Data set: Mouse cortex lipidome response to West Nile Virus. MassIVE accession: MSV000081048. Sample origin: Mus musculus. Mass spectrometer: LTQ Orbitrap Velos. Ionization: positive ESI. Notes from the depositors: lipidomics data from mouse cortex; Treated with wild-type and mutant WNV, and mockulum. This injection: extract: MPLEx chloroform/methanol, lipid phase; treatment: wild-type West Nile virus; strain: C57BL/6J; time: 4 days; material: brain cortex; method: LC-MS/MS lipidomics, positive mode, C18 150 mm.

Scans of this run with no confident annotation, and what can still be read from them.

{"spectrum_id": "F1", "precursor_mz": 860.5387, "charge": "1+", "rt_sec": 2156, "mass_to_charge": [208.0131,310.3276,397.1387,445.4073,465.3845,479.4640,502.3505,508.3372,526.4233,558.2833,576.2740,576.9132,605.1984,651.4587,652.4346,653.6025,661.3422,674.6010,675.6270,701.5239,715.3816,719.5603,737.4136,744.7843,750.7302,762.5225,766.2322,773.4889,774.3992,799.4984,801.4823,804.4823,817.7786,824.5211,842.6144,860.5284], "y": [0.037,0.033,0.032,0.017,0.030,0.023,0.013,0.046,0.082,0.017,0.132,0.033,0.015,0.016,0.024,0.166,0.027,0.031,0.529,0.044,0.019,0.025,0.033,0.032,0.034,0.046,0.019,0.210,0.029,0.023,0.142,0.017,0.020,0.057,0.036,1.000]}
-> Best ion formula, uncertain: C48H79NO10P+. Another ion of the same compound would help confirm this.

{"spectrum_id": "F2", "precursor_mz": 282.2776, "charge": "1+", "rt_sec": 2159, "mass_to_charge": [95.0854,97.0647,97.1010,100.0755,107.0853,109.1010,111.0803,111.1167,114.0911,121.1009,123.1166,125.0958,125.1323,128.1067,135.1165,137.1321,139.1114,142.1223,149.1322,151.1477,153.1271,156.1380,163.1477,165.1634,167.1427,170.1535,177.1633,181.1583,184.1691,191.1789,198.1846,212.2002,226.2160,247.2414,265.2520,282.2786], "y": [0.109,0.045,0.163,0.074,0.036,0.081,0.056,0.103,0.120,0.075,0.058,0.049,0.036,0.097,0.130,0.035,0.052,0.064,0.122,0.031,0.038,0.054,0.083,0.028,0.029,0.045,0.052,0.026,0.041,0.045,0.033,0.028,0.034,0.377,0.329,1.000], "annotation": ["C7H11+ (C11H25NO lost)","C6H9O+ (C12H27N lost)","C7H13+ (C11H23NO lost)","C5H10NO+ (C13H26 lost)","C8H11+ (C10H25NO lost)","C8H13+ (C10H23NO lost)","C7H11O+ (C11H25N lost)","C8H15+ (C10H21NO lost)","C6H12NO+ (C12H24 lost)","C9H13+ (C9H23NO lost)","C9H15+ (C9H21NO lost)","C8H13O+ (C10H23N lost)","C9H17+ (C9H19NO lost)","C7H14NO+ (C11H22 lost)","C10H15+ (C8H21NO lost)","C10H17+ (C8H19NO lost)","C9H15O+ (C9H21N lost)","C8H16NO+ (C10H20 lost)","C11H17+ (C7H19NO lost)","C11H19+ (C7H17NO lost)","C10H17O+ (C8H19N lost)","C9H18NO+ (C9H18 lost)","","C12H21+ (C6H15NO lost)","C11H19O+ (C7H17N lost)","C10H20NO+ (C8H16 lost)","","C12H21O+ (C6H15N lost)","C11H22NO+ (C7H14 lost)","","C12H24NO+ (C6H12 lost)","C13H26NO+ (C5H10 lost)","C14H28NO+ (C4H8 lost)","C18H31+ (H2O + NH3 lost)","C18H33O+ (NH3 lost)","C18H36NO+ precursor"]}
-> Tentatively the lipid FA 18:1 amide (C18H35NO, [M+H]+).

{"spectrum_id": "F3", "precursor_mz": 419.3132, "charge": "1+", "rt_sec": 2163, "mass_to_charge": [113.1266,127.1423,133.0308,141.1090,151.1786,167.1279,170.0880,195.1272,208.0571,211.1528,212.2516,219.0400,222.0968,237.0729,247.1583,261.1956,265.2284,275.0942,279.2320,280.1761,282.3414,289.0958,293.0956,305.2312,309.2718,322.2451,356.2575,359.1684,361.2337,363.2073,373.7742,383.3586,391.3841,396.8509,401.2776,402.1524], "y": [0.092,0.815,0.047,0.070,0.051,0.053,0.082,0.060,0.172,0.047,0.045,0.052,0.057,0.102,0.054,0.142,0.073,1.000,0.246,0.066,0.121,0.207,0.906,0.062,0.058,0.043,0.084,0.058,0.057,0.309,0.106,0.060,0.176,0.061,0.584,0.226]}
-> The ion is C26H43O4+. This scan alone may not settle the call. Much of the strong signal is not assigned to this ion.

{"spectrum_id": "F4", "precursor_mz": 621.3080, "charge": "1+", "rt_sec": 2167, "mass_to_charge": [215.0948,241.1574,271.1860,279.0930,335.1558,433.2150,453.1445,509.1941,565.2460], "y": [0.041,0.079,0.137,0.052,0.180,0.121,0.042,0.392,1.000], "annotation": ["C7H21O3P2+","C17H21O+","","","","","","","C29H43O7P2+ (C4H8 lost)"]}
-> Ion C33H51O7P2+, likely [M+H]+ of C33H50O7P2; structure open. Class: Benzene and substituted derivatives. This scan alone may not settle the call.
Candidates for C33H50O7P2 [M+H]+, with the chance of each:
CC(C)(C)c1ccc(OP2OCC3(CO2)COP(=O)(Oc2ccc(C(C)(C)C)cc2C(C)(C)C)OC3)c(C(C)(C)C)c1, p=29%
CC(C)(C)c1ccc(OP2(=O)OCC3(CO2)COP(=O)(c2ccc(C(C)(C)C)cc2C(C)(C)C)OC3)c(C(C)(C)C)c1 (in silico), p=3%
none of these, p=68%

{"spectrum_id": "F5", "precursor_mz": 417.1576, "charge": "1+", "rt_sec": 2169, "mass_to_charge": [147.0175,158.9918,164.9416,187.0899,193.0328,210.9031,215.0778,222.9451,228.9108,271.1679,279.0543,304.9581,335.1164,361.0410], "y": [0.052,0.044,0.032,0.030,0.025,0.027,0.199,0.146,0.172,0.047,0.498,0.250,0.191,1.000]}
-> Best ion formula, uncertain: C19H31O6P2+. This scan alone may not settle the call. Much of the strong signal is not assigned to this ion.

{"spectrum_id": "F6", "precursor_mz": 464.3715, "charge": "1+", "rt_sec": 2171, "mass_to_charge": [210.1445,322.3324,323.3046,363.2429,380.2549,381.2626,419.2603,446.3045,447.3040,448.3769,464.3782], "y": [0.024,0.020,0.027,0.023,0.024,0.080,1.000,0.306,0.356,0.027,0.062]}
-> Best ion formula, uncertain: C28H50NO4+. This scan alone may not settle the call. Much of the strong signal is not assigned to this ion.

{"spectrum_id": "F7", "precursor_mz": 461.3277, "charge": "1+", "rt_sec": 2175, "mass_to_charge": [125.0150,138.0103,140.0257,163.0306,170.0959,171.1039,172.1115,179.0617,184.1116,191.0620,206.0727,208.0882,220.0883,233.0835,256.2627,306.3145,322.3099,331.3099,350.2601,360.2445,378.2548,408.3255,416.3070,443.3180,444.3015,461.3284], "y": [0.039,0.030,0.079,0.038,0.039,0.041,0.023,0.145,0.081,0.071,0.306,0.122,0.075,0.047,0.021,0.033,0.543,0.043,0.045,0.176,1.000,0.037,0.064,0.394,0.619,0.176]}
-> Candidate ion formulas, none certain: C28H46ClN2O+ (score 0.37, explains 100%). Precursor loses NH3 to 444.3015, H2O to 443.3180.

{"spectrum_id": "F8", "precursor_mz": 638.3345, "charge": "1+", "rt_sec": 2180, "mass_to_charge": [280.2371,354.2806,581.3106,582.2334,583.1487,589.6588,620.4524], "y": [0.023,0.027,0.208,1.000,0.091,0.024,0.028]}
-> Best ion formula, uncertain: C33H54NO7P2+. Another ion of the same compound would help confirm this. Much of the strong signal is not assigned to this ion.

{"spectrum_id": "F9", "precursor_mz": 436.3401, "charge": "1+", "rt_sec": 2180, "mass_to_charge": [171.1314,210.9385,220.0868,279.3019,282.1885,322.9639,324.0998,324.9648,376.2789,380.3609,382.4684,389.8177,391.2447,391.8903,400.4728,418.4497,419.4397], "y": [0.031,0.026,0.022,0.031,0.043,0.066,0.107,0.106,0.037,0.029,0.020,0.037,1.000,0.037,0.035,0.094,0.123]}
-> Best ion formula, uncertain: C26H46NO4+. This scan alone may not settle the call. Much of the strong signal is not assigned to this ion.

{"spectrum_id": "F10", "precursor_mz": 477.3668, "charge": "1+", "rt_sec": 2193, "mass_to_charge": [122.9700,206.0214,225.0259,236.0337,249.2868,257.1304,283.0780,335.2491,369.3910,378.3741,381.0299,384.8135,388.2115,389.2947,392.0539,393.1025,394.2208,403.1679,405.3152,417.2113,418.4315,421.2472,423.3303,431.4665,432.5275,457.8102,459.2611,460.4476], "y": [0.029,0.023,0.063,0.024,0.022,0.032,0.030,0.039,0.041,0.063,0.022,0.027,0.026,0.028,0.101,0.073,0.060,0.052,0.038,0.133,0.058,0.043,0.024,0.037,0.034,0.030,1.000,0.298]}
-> Best ion formula, uncertain: C28H49N2O4+. This scan alone may not settle the call. Much of the strong signal is not assigned to this ion.

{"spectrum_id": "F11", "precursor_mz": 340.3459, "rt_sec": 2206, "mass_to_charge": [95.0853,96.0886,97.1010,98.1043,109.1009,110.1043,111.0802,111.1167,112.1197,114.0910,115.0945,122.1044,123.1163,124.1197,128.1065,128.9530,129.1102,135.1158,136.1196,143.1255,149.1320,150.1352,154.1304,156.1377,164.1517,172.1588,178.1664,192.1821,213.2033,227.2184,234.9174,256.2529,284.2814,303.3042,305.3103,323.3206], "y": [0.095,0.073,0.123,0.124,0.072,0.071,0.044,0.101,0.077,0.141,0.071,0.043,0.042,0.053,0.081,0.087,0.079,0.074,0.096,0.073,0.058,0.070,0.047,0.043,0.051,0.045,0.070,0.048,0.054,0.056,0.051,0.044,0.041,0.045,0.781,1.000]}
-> Precursor loses NH3 to 323.3206, H2O + NH3 to 305.3103. Fragments with one fitting formula: 135.1158 C10H15+, 114.0910 C6H12NO+, 111.1167 C8H15+, 109.1009 C8H13+, 97.1010 C7H13+, 95.0853 C7H11+.

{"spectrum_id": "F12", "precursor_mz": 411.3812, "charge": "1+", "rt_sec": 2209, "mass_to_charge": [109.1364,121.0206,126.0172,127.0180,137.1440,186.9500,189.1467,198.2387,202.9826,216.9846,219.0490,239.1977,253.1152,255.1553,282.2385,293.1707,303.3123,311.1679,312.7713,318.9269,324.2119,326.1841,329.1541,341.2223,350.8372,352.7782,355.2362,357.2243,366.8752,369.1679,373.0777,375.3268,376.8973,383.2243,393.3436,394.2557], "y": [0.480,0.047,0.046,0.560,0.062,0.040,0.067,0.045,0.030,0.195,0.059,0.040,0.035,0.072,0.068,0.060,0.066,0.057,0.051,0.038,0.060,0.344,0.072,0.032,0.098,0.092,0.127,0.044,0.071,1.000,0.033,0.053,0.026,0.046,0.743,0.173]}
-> Best ion formula, uncertain: C26H51O3+. This scan alone may not settle the call. Much of the strong signal is not assigned to this ion.

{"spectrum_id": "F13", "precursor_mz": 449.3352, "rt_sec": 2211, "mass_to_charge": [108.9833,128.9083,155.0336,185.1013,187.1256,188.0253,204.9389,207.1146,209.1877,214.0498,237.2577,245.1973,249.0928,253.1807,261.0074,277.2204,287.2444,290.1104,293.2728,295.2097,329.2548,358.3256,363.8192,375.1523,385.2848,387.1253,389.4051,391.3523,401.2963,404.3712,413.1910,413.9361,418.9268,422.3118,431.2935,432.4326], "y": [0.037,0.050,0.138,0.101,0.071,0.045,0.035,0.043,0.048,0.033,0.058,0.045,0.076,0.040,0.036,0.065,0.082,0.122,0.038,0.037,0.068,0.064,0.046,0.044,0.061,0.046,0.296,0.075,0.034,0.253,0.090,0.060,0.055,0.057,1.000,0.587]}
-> Best ion formula, uncertain: C26H45N2O4+. This scan alone may not settle the call. Much of the strong signal is not assigned to this ion.

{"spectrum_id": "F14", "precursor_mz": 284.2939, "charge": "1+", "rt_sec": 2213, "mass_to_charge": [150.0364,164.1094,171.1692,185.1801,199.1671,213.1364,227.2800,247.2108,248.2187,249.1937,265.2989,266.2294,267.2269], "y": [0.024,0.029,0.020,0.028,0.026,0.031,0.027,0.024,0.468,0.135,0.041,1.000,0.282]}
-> Best ion formula, uncertain: C18H38NO+. Much of the strong signal is not assigned to this ion.

{"spectrum_id": "F15", "precursor_mz": 282.2779, "charge": "1+", "rt_sec": 2220, "mass_to_charge": [95.0854,97.0647,97.1010,100.0755,107.0853,109.1010,111.0803,111.1167,114.0911,121.1010,123.1166,125.0957,125.1323,128.1067,135.1165,137.1322,139.1114,142.1222,149.1322,151.1478,153.1270,156.1379,163.1477,165.1633,167.1427,170.1536,177.1634,181.1582,184.1690,191.1790,198.1847,212.2004,226.2160,247.2414,265.2519,282.2785], "y": [0.112,0.042,0.166,0.067,0.036,0.090,0.062,0.106,0.120,0.085,0.052,0.054,0.037,0.098,0.128,0.038,0.051,0.068,0.110,0.036,0.041,0.048,0.079,0.031,0.027,0.045,0.056,0.021,0.037,0.045,0.034,0.032,0.031,0.370,0.317,1.000], "annotation": ["C7H11+ (C11H25NO lost)","C6H9O+ (C12H27N lost)","C7H13+ (C11H23NO lost)","C5H10NO+ (C13H26 lost)","C8H11+ (C10H25NO lost)","C8H13+ (C10H23NO lost)","C7H11O+ (C11H25N lost)","C8H15+ (C10H21NO lost)","C6H12NO+ (C12H24 lost)","C9H13+ (C9H23NO lost)","C9H15+ (C9H21NO lost)","C8H13O+ (C10H23N lost)","C9H17+ (C9H19NO lost)","C7H14NO+ (C11H22 lost)","C10H15+ (C8H21NO lost)","C10H17+ (C8H19NO lost)","C9H15O+ (C9H21N lost)","C8H16NO+ (C10H20 lost)","C11H17+ (C7H19NO lost)","C11H19+ (C7H17NO lost)","C10H17O+ (C8H19N lost)","C9H18NO+ (C9H18 lost)","","C12H21+ (C6H15NO lost)","C11H19O+ (C7H17N lost)","C10H20NO+ (C8H16 lost)","","C12H21O+ (C6H15N lost)","C11H22NO+ (C7H14 lost)","","C12H24NO+ (C6H12 lost)","C13H26NO+ (C5H10 lost)","C14H28NO+ (C4H8 lost)","C18H31+ (H2O + NH3 lost)","C18H33O+ (NH3 lost)","C18H36NO+ precursor"]}
-> Tentatively the lipid FA 18:1 amide (C18H35NO, [M+H]+).

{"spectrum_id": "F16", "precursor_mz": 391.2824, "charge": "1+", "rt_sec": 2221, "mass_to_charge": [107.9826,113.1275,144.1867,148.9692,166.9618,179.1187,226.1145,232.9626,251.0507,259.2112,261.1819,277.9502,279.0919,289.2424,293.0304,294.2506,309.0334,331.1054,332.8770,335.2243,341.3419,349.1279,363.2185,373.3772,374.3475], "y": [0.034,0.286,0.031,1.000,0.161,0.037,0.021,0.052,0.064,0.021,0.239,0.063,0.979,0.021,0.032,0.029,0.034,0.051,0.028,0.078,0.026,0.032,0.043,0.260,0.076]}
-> Best ion formula, uncertain: C24H39O4+. This scan alone may not settle the call. Much of the strong signal is not assigned to this ion.
